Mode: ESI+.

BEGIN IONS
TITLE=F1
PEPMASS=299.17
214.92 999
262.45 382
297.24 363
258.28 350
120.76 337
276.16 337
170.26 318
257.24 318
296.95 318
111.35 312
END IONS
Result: Ion formula probably C12H28O6P+. The call may need more than this one scan. Retention time: 376 s.

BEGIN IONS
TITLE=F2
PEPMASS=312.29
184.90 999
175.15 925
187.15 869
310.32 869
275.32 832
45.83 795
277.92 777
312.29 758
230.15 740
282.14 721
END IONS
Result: Ion formula probably C19H38NO2+. A better scan would help confirm this. Retention time: 575 s.

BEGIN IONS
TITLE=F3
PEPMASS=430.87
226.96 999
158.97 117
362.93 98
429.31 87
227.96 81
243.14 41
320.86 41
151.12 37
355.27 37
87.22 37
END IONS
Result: Reads as inorganic or metal-containing ion. A better scan would help confirm this. Confidence 0.63. Retention time: 620 s.

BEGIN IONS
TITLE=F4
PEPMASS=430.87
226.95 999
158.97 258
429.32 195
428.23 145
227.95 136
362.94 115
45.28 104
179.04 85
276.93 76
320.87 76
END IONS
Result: Reads as inorganic or metal-containing ion. A better scan would help confirm this. Confidence 0.70. Retention time: 652 s.

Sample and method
Sample origin: Cyanobacteria
Acquired on: maXis
Preparation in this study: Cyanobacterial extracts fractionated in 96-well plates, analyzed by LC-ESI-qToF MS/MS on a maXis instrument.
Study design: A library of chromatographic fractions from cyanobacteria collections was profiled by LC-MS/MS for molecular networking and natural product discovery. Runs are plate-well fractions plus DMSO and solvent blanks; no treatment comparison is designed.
Run details: method: LC-ESI-qToF MS/MS, maXis
Dataset: Cyanobacteria
Repository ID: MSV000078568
